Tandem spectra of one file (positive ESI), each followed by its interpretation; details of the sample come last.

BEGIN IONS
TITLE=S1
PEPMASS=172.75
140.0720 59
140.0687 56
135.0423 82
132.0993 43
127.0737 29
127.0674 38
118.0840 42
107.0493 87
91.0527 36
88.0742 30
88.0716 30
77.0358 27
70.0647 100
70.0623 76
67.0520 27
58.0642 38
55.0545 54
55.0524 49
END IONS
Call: No annotation. RT 6.1 min.

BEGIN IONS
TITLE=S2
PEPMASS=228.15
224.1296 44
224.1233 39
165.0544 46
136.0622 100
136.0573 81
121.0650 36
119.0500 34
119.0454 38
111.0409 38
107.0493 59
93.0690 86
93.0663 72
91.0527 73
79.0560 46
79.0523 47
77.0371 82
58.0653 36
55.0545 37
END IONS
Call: By mass alone: 58.0653 C3H8N+, 55.0545 C4H7+. RT 6.1 min.

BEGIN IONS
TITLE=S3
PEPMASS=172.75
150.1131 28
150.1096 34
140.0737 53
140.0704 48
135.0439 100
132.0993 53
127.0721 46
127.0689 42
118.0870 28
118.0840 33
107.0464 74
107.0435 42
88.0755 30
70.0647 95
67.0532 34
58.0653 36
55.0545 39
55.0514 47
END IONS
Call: Unknown. RT 6.2 min.

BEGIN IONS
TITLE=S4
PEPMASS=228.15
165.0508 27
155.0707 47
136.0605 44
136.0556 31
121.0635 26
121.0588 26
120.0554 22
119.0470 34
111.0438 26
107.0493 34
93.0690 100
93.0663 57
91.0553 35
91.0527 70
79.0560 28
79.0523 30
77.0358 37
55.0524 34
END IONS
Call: By mass alone: 120.0554 C6H6N3+. RT 6.2 min.

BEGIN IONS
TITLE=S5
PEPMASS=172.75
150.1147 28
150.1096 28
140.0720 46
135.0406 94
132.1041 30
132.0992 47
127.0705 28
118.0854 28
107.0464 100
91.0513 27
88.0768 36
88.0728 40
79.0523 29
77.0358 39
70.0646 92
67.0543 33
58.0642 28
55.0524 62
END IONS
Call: Unknown. RT 6.2 min.

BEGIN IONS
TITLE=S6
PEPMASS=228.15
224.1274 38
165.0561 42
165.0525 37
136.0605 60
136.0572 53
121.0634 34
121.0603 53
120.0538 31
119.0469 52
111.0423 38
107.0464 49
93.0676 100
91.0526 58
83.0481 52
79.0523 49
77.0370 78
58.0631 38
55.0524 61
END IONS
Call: No annotation. RT 6.2 min.

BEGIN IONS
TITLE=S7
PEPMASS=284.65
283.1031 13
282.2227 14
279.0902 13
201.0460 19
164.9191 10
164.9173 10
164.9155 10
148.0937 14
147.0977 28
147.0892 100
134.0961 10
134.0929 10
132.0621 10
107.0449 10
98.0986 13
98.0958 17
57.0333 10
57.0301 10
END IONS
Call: By mass alone: 57.0333 C3H5O+. RT 6.2 min.

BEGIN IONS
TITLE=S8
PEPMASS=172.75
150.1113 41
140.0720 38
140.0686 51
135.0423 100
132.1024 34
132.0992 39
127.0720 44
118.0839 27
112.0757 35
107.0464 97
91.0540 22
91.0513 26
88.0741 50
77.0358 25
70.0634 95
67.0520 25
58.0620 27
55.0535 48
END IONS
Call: Unassigned. RT 6.2 min.

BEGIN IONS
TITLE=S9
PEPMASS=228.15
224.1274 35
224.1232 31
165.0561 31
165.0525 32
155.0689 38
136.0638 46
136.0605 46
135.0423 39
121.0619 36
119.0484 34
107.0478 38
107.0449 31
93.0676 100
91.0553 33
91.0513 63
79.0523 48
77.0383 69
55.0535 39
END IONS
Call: By mass alone: 77.0383 C6H5+. RT 6.2 min.

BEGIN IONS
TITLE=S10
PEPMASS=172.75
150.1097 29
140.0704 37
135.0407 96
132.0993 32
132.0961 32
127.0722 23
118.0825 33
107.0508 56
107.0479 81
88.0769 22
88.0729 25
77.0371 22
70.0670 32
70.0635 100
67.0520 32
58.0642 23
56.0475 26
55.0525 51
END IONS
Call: No annotation. RT 6.2 min.

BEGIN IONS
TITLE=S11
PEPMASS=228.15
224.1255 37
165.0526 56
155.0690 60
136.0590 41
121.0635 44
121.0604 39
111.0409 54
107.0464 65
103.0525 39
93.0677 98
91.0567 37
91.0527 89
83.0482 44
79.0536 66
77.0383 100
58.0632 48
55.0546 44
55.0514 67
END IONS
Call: By mass alone: 77.0383 C6H5+, 55.0546 C4H7+. RT 6.2 min.

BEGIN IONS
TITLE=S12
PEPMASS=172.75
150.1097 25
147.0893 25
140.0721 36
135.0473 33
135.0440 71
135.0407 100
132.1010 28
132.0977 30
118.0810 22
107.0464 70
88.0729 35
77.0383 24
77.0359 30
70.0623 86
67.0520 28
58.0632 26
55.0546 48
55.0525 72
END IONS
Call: Unknown. RT 6.2 min.

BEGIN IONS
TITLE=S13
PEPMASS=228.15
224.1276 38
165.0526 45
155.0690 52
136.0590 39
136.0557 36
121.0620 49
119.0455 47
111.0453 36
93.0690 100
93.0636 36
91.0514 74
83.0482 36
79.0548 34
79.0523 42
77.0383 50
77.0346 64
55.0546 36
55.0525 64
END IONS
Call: By mass alone: 77.0383 C6H5+, 55.0546 C4H7+. RT 6.2 min.

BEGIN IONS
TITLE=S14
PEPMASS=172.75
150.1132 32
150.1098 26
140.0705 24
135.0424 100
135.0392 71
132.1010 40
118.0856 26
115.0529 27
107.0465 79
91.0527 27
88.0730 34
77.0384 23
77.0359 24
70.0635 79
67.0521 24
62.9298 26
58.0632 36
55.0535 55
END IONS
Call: No annotation. RT 6.2 min.

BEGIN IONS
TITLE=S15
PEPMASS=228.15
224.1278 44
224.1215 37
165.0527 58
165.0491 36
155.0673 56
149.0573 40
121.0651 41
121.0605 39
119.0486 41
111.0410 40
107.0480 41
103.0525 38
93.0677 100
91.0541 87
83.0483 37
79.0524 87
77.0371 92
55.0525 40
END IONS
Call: By mass alone: 91.0541 C7H7+. Often a marker: 91.0541 (benzyl or tropylium); isomers are possible. RT 6.2 min.

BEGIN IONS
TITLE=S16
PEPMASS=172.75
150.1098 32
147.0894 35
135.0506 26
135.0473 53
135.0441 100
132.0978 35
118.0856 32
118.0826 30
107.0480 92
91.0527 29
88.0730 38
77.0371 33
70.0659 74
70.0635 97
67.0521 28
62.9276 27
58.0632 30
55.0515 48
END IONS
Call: Not annotated. RT 6.2 min.

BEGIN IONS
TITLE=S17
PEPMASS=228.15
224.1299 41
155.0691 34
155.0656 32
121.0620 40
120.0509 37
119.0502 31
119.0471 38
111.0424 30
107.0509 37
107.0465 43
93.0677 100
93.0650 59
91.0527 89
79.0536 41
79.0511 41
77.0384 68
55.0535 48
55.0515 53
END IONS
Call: By mass alone: 77.0384 C6H5+. RT 6.2 min.

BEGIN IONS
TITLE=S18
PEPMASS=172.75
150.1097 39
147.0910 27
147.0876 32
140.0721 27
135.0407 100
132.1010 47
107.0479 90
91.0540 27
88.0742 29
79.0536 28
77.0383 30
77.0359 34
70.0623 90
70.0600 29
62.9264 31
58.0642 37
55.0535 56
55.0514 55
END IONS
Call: Unknown. RT 6.2 min.

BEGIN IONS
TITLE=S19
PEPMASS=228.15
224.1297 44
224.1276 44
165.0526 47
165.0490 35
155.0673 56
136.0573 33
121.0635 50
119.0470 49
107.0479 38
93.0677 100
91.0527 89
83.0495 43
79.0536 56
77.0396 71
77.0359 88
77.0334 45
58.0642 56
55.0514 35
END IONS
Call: Unknown. RT 6.2 min.

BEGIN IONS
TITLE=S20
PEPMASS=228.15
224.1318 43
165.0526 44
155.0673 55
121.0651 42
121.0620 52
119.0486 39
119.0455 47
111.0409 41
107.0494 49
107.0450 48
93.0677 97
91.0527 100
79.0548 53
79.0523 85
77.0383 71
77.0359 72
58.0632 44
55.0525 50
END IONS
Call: By mass alone: 77.0383 C6H5+. RT 6.2 min.

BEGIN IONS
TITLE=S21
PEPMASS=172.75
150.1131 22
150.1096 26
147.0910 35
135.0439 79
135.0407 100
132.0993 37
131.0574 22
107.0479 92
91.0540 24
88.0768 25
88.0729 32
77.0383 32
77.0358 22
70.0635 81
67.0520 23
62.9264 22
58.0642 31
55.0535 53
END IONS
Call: No annotation. RT 6.3 min.

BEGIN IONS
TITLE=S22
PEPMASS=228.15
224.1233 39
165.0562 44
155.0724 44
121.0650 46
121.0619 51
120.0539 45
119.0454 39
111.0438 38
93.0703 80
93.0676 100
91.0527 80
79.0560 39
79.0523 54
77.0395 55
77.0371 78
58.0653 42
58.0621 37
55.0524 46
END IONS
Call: By mass alone: 93.0703 C7H9+, 58.0653 C3H8N+. RT 6.3 min.

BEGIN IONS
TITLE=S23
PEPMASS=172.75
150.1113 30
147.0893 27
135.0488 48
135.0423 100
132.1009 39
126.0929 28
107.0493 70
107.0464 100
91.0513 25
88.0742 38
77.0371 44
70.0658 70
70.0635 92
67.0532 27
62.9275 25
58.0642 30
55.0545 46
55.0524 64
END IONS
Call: No confident match or formula. RT 6.3 min.

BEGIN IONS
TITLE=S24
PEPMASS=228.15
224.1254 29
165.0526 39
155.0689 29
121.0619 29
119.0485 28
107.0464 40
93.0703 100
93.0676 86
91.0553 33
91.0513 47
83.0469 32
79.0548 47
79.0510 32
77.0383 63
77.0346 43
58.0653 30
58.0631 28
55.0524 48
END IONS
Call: By mass alone: 93.0703 C7H9+, 77.0383 C6H5+, 58.0653 C3H8N+. RT 6.3 min.

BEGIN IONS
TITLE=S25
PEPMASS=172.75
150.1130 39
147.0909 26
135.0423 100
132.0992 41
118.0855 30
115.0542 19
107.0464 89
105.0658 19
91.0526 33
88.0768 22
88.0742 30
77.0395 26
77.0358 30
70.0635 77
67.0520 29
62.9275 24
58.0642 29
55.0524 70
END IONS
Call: Unknown. RT 6.3 min.

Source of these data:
Source given for the study: Water
This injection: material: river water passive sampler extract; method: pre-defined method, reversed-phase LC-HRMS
Keywords: Network
Repository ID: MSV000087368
